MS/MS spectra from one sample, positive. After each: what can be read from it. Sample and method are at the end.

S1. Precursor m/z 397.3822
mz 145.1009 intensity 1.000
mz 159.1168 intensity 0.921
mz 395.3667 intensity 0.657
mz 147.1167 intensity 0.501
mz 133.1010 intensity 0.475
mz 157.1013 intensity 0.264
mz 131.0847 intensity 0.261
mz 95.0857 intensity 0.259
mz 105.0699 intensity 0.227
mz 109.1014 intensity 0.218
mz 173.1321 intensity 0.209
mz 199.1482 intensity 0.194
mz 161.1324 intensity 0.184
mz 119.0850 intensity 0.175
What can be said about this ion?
Tentative composition C29H49+. This scan alone may not settle the call. (p = 0.68). Observed at 554 s.
Fragment ions: 199.1482 = C15H19+; 173.1321 = C13H17+; 161.1324 = C12H17+; 159.1168 = C12H15+; 157.1013 = C12H13+; 147.1167 = C11H15+; 145.1009 = C11H13+; 133.1010 = C10H13+; 131.0847 = C10H11+; 119.0850 = C9H11+; 109.1014 = C8H13+; 105.0699 = C8H9+; 95.0857 = C7H11+

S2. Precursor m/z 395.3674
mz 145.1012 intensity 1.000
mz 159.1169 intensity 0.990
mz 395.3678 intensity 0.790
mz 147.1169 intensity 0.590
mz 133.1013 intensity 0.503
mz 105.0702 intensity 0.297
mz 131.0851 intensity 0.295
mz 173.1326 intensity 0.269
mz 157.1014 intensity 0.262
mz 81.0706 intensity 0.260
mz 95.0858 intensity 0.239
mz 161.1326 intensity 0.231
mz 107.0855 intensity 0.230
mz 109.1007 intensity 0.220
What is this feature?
Tentative composition C29H47+. Likely class: Steroids and steroid derivatives. (p = 0.88). Observed at 555 s.
Chance of each structure: Ikshusterol, CCC(CCC(C)C1CCC2C3C(O)C=C4CC(O)CCC4(C)C3CCC12C)C(C)C as [M+H-2H2O]+ 19%; Stigmast-4-ene-3,6-diol, CCC(CCC(C)C1CCC2C3CC(O)C4=CC(O)CCC4(C)C3CCC12C)C(C)C as [M+H-2H2O]+ 4%; CCC(CCC(C)C1CCC2C3C=CC4=CC=CCC4(C)C3CCC12C)C(C)C as [M+H]+ 4%; other 73%
Fragment ions: 395.3678 = C29H47+ precursor; 173.1326 = C13H17+; 161.1326 = C12H17+; 159.1169 = C12H15+; 157.1014 = C12H13+; 147.1169 = C11H15+; 145.1012 = C11H13+; 133.1013 = C10H13+; 131.0851 = C10H11+; 109.1007 = C8H13+; 107.0855 = C8H11+; 105.0702 = C8H9+; 95.0858 = C7H11+; 81.0706 = C6H9+

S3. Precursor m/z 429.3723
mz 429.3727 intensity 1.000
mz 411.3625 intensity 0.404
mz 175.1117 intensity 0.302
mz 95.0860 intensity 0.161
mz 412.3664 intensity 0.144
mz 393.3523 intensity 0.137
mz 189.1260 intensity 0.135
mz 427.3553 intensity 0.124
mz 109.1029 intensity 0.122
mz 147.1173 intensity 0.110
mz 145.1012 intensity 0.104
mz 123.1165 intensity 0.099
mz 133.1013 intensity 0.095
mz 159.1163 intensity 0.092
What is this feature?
[M+H]+ of C29H48O2; a weak lead is CCC(CCC(C)C1CCC2C3C(=O)C=C4CC(O)CCC4(C)C3CCC12C)C(C)C or something close to it. Likely class: Steroids and steroid derivatives. (p = 0.50). Observed at 563 s.
Chance of each structure for C29H48O2 [M+H]+: CCC(CCC(C)C1CCC2C3C(=O)C=C4CC(O)CCC4(C)C3CCC12C)C(C)C 24%; 6alpha-hydroxystigmast-4-en-3-one, CCC(CCC(C)C1CCC2C3CC(O)C4=CC(=O)CCC4(C)C3CCC12C)C(C)C 10%; CCC(CCC(C)C1CCC2C3C(C=O)=C4CC(O)CCC4(C)C3CCC12C)C(C)C 5%; other 61%
Fragment ions: 429.3727 = C29H49O2+ precursor; 411.3625 = C29H47O+ (loss of H2O); 393.3523 = C29H45+ (loss of 2 H2O); 175.1117 = C12H15O+; 159.1163 = C12H15+; 147.1173 = C11H15+; 145.1012 = C11H13+; 133.1013 = C10H13+; 123.1165 = C9H15+; 95.0860 = C7H11+

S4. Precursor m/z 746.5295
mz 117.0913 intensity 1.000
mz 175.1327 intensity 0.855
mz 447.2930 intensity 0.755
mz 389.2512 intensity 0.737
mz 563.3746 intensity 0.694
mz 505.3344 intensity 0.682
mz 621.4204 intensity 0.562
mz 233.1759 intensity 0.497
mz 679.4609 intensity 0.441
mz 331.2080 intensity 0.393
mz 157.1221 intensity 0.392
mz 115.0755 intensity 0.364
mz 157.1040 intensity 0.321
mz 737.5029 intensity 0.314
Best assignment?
Low-mass fragments fit 157.1221 C9H17O2+, 117.0913 C6H13O2+, 115.0755 C6H11O2+. Observed at 565 s.

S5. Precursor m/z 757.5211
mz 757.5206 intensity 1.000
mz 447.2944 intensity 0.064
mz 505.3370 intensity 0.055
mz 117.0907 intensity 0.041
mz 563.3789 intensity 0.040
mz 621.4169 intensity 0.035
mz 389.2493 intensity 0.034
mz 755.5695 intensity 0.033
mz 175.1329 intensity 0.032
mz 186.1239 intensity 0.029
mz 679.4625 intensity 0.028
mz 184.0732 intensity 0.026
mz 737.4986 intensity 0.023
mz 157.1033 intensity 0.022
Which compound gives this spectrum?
Low-mass fragments fit 117.0907 C6H13O2+. Observed at 565 s.

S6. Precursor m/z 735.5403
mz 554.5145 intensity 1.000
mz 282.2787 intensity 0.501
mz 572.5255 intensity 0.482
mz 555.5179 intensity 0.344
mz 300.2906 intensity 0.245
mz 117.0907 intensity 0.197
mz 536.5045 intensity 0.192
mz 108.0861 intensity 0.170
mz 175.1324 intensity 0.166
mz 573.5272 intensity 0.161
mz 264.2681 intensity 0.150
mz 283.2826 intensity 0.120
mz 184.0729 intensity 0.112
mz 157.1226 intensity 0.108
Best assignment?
Low-mass fragments fit 157.1226 C9H17O2+, 117.0907 C6H13O2+. Observed at 565 s.

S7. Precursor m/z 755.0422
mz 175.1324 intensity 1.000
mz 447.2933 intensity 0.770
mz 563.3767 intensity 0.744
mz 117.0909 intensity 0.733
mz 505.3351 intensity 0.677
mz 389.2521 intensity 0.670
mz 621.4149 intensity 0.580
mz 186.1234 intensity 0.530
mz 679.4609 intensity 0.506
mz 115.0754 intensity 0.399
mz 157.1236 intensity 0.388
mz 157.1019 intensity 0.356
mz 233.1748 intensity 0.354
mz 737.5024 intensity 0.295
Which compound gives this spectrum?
Low-mass fragments fit 117.0909 C6H13O2+, 115.0754 C6H11O2+. Observed at 567 s.

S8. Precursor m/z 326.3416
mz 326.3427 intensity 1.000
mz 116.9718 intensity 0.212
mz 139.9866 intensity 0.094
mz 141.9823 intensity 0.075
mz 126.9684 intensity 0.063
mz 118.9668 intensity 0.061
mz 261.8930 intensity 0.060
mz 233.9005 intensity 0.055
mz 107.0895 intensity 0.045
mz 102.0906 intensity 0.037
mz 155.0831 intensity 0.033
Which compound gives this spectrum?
The ion is C21H44NO+. This scan alone may not settle the call. Observed at 569 s.

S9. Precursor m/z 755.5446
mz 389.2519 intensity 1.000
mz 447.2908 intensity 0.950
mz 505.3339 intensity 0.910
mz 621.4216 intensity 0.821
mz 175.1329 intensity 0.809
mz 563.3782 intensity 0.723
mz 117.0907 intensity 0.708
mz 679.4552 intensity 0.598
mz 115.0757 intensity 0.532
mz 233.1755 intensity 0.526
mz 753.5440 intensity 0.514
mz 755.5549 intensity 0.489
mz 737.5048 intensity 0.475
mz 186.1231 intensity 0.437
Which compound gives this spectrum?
Low-mass fragments fit 117.0907 C6H13O2+, 115.0757 C6H11O2+. Observed at 569 s.

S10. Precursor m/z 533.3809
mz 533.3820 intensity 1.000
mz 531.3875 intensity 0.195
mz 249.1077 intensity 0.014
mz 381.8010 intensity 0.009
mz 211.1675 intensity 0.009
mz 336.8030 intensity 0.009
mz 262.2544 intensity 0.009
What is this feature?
Tentative composition C30H54NaO6+. Another ion of the same compound would help confirm this. Observed at 570 s.

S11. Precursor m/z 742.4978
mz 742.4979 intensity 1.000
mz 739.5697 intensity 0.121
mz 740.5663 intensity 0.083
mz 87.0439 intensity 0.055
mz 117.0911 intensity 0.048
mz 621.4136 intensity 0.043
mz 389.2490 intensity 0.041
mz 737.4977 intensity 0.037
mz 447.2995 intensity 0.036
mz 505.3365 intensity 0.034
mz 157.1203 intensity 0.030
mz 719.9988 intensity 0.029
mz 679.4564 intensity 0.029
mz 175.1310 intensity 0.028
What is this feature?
Low-mass fragments fit 117.0911 C6H13O2+, 87.0439 C4H7O2+. Observed at 574 s.

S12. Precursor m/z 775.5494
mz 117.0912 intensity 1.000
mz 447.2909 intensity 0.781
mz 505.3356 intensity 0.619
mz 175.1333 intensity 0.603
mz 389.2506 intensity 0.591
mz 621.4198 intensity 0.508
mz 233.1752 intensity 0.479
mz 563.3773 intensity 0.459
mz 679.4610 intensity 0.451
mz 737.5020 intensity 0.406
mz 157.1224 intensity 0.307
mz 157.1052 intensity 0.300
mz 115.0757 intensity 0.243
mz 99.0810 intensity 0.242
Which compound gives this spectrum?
Low-mass fragments fit 157.1224 C9H17O2+, 117.0912 C6H13O2+, 115.0757 C6H11O2+, 99.0810 C6H11O+. Observed at 575 s.

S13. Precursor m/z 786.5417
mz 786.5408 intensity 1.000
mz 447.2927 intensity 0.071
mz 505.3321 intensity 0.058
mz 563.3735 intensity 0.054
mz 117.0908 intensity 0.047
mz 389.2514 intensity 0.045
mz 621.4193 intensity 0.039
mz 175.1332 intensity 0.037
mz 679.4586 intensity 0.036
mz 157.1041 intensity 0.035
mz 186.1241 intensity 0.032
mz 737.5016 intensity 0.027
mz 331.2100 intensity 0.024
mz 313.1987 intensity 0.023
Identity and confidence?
Tentative composition C44H78NNaO7P+. Another ion of the same compound would help confirm this. Observed at 576 s.

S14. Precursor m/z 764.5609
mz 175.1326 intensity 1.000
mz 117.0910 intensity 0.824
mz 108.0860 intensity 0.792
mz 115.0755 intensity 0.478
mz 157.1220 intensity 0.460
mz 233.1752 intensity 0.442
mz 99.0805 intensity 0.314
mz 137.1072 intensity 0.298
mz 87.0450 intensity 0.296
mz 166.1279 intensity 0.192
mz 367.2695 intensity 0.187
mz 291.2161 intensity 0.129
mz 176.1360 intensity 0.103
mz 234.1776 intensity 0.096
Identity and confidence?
Tentative composition C44H79NO7P+. This scan alone may not settle the call. (p = 0.70). Observed at 578 s.
Fragment ions: 233.1752 = C12H25O4+; 175.1326 = C9H19O3+; 157.1220 = C9H17O2+; 117.0910 = C6H13O2+; 115.0755 = C6H11O2+; 99.0805 = C6H11O+; 87.0450 = C4H7O2+

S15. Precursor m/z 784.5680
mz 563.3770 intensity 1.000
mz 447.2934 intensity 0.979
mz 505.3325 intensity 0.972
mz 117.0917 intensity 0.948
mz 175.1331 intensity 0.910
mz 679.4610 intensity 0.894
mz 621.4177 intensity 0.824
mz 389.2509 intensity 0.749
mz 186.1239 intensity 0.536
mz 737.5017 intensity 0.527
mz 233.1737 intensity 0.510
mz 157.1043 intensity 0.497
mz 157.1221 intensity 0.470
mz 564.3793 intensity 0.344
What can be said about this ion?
Tentative composition C44H83NO6PS+. This scan alone may not settle the call. Observed at 578 s.

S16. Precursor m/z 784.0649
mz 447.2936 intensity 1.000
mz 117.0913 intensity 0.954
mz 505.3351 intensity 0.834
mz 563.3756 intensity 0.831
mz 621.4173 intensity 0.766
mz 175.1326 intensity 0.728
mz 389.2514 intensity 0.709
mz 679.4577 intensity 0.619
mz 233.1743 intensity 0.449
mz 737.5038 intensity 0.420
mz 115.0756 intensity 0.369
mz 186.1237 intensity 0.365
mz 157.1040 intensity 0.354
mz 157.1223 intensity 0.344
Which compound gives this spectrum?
Low-mass fragments fit 157.1223 C9H17O2+, 117.0913 C6H13O2+, 115.0756 C6H11O2+. Observed at 580 s.

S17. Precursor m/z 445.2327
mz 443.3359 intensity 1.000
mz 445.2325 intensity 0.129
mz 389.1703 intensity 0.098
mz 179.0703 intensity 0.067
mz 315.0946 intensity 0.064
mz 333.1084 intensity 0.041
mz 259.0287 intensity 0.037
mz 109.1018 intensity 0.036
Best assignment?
Tentative composition C20H39NaO7P+. Much of the strong signal is not assigned to this ion. Observed at 582 s.

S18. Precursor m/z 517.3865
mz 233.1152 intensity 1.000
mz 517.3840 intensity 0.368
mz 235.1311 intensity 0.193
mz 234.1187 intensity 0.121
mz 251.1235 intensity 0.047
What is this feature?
Ion C30H54NaO5+, likely [M+Na]+ of C30H54O5; structure open. (p = 0.88). Observed at 584 s.
Fragment ions: 517.3840 = C30H54NaO5+ precursor; 235.1311 = C12H20NaO3+; 233.1152 = C12H18NaO3+

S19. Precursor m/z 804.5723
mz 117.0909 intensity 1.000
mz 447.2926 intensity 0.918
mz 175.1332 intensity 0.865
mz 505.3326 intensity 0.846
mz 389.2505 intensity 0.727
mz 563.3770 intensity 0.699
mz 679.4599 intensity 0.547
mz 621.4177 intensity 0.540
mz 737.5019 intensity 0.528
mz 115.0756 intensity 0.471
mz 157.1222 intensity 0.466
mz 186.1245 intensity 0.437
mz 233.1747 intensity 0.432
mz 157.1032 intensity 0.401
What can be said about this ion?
Low-mass fragments fit 157.1222 C9H17O2+, 117.0909 C6H13O2+, 115.0756 C6H11O2+. Observed at 589 s.

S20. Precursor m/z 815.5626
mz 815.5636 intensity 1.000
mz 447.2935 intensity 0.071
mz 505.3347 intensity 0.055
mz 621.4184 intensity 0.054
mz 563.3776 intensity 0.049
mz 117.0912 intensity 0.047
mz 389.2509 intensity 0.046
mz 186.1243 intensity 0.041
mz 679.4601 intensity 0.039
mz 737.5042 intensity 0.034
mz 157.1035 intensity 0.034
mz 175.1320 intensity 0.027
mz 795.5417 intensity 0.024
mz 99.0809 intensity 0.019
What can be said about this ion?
Low-mass fragments fit 117.0912 C6H13O2+, 99.0809 C6H11O+. Observed at 589 s.

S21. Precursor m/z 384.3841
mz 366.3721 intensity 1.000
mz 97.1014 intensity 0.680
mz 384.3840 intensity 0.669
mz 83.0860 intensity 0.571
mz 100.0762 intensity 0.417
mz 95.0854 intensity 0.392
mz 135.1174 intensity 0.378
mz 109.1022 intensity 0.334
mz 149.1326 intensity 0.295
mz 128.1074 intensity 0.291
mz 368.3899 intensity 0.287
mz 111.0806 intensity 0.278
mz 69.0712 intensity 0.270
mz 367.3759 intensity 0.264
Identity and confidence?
Ion C24H50NO2+, likely [M+H]+ of C24H49NO2; structure open. Likely class: Fatty Acyls. (p = 0.93). Observed at 591 s.
Fragment ions: 384.3840 = C24H50NO2+ precursor; 149.1326 = C11H17+; 135.1174 = C10H15+; 128.1074 = C7H14NO+; 111.0806 = C7H11O+; 109.1022 = C8H13+; 100.0762 = C5H10NO+; 97.1014 = C7H13+; 95.0854 = C7H11+; 83.0860 = C6H11+

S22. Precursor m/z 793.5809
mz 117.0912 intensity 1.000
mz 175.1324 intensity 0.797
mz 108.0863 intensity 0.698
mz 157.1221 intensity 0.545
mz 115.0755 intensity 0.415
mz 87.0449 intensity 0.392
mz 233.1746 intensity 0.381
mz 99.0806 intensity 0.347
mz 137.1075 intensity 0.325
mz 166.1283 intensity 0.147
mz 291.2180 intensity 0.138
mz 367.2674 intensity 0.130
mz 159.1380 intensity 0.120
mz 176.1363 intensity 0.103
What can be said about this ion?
Low-mass fragments fit 159.1380 C9H19O2+, 157.1221 C9H17O2+, 137.1075 C8H13N2+, 117.0912 C6H13O2+, 115.0755 C6H11O2+, 99.0806 C6H11O+. Observed at 591 s.

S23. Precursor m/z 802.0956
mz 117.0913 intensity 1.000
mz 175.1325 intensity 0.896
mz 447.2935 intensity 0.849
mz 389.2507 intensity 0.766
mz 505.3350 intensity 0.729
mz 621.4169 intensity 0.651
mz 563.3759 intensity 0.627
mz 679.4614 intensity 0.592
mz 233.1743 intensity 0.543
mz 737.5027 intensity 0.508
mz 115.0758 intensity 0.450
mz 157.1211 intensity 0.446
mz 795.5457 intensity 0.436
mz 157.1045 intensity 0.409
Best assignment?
Low-mass fragments fit 117.0913 C6H13O2+, 115.0758 C6H11O2+. Observed at 592 s.

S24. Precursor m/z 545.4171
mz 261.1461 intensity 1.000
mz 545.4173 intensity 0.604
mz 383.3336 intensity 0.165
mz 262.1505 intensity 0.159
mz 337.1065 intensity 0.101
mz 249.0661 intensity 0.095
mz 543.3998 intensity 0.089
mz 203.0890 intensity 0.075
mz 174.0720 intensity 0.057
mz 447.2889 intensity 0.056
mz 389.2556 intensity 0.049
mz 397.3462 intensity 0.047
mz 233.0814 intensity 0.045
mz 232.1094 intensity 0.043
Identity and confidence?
Tentative composition C32H58NaO5+. This scan alone may not settle the call. (p = 0.78). Observed at 593 s.
Fragment ions: 545.4173 = C32H58NaO5+ precursor; 261.1461 = C14H22NaO3+; 203.0890 = C7H16NaO5+

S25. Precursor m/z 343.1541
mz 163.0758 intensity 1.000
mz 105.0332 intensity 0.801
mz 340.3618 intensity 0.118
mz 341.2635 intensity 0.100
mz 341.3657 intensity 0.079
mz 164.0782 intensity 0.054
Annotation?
[M+H]+ of C20H22O5; best candidate, uncertain: Di(propylene glycol) dibenzoate, CC(COCC(C)OC(=O)c1ccccc1)OC(=O)c1ccccc1. Likely class: Benzene and substituted derivatives. (p = 0.60). Observed at 595 s.
Chance of each structure for C20H22O5 [M+H]+: Di(propylene glycol) dibenzoate, CC(COCC(C)OC(=O)c1ccccc1)OC(=O)c1ccccc1 60%; 2-(2-benzoyloxypropoxy)propyl benzoate, CC(COC(=O)c1ccccc1)OCC(C)OC(=O)c1ccccc1 11%; 3-(3-benzoyloxypropoxy)propyl benzoate, O=C(OCCCOCCCOC(=O)c1ccccc1)c1ccccc1 10%; 2-(1-benzoyloxypropan-2-yloxy)propyl benzoate, CC(COC(=O)c1ccccc1)OC(C)COC(=O)c1ccccc1 9%; other 10%
Fragment ions: 163.0758 = C10H11O2+; 105.0332 = C7H5O+

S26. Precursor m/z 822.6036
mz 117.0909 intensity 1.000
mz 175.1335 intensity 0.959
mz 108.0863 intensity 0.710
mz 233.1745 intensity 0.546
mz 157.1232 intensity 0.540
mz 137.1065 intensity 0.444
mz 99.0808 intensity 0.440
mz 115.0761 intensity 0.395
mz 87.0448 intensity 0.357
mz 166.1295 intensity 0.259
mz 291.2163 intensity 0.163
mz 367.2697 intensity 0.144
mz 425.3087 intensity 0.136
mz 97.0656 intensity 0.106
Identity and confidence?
Low-mass fragments fit 117.0909 C6H13O2+, 99.0808 C6H11O+. Observed at 603 s.

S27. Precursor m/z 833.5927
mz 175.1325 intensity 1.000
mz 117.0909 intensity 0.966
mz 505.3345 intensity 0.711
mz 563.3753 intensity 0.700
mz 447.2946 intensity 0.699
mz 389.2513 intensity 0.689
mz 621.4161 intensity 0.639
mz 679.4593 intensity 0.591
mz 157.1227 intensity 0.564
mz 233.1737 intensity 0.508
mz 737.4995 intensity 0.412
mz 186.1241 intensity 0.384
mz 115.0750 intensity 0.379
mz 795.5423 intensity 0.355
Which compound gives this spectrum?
Low-mass fragments fit 157.1227 C9H17O2+, 117.0909 C6H13O2+, 115.0750 C6H11O2+. Observed at 604 s.

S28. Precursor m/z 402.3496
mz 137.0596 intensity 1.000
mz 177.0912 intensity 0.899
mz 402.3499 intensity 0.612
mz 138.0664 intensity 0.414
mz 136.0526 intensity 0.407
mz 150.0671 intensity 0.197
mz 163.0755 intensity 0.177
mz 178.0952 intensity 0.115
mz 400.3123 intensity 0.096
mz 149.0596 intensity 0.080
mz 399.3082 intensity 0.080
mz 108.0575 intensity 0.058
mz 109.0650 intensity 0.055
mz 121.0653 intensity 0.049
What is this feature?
Low-mass fragments fit 138.0664 C6H8N3O+, 109.0650 C7H9O+. Observed at 607 s.

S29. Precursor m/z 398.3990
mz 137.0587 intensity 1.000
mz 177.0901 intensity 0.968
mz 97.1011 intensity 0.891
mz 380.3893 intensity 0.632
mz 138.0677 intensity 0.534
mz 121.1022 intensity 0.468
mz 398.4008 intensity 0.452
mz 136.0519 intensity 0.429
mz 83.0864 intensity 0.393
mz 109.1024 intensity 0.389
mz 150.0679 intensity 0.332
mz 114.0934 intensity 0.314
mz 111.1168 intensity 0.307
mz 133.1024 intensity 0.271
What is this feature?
Tentative composition C25H52NO2+. This scan alone may not settle the call. Observed at 608 s.

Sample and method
Organism: Homo sapiens
Mass spectrometer: maXis
Preparation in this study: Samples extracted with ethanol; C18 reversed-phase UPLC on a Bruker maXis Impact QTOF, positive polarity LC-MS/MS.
Material: feces
Clinical group: healthy late preterm infant
Method: C18 RP-UPLC maXis Impact positive mode
